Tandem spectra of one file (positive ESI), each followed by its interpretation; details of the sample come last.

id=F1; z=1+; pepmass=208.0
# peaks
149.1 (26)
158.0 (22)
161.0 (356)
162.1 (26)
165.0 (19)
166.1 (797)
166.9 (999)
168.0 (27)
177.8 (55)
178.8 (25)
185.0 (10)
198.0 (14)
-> Likely inorganic or metal-containing ion. A better scan would help confirm this. Estimated probability 0.78. tR 1020 s.

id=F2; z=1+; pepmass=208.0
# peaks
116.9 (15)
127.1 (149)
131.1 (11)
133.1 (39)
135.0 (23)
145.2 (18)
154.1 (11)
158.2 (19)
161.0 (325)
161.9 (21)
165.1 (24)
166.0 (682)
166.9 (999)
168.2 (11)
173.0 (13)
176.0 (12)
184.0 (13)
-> Likely inorganic or metal-containing ion. A better scan would help confirm this. Estimated probability 0.76. tR 1014 s.

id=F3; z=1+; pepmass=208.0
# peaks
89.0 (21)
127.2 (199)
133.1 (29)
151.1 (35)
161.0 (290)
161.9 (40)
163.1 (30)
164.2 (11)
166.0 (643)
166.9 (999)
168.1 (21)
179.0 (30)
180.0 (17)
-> Likely inorganic or metal-containing ion. A better scan would help confirm this. Estimated probability 0.78. tR 1019 s.

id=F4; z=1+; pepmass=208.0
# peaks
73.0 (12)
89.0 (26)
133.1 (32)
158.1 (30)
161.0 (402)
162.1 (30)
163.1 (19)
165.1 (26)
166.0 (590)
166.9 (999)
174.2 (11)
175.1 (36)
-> Likely inorganic or metal-containing ion. A better scan would help confirm this. Estimated probability 0.77. tR 1012 s.

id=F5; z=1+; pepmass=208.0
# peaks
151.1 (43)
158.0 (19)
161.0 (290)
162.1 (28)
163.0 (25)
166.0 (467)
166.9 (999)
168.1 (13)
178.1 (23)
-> Likely inorganic or metal-containing ion. A better scan would help confirm this. Estimated probability 0.78. tR 1016 s.

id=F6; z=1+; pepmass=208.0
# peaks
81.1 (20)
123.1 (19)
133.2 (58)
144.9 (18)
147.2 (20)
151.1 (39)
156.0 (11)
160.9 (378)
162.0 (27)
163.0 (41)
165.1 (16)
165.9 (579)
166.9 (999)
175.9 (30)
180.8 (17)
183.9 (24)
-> Likely inorganic or metal-containing ion. Estimated probability 0.65. tR 1018 s.

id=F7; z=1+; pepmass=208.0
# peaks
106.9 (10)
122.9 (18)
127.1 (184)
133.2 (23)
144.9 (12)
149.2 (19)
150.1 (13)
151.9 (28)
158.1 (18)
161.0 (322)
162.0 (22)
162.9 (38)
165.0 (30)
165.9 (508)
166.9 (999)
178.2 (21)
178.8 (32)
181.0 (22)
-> Likely inorganic or metal-containing ion. A better scan would help confirm this. Estimated probability 0.78. tR 1015 s.

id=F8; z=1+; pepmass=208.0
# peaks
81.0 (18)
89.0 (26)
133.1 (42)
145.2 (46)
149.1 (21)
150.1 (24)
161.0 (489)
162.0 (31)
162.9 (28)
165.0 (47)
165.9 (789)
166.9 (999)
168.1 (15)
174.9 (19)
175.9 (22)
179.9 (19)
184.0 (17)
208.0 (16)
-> Likely inorganic or metal-containing ion. A better scan would help confirm this. Estimated probability 0.78. tR 1017 s.

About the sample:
Organism: Thalassiosira pseudonana
Acquired on: Thermo Scientific LTQ FT Ultra
Preparation in this study: Extracts reconstituted in 90:10 water:acetonitrile; reverse-phase Synergi Fusion-RP column; LTQ FT Ultra, ESI positive, m/z 100-1000.
Method: reverse phase LC, LTQ FT Ultra, ESI positive
Extract: 90:10 water:acetonitrile
Data set: MetaboLights MTBLS144 - GNPS Dissolved organic matter produced by Thalassiosira pseudonana
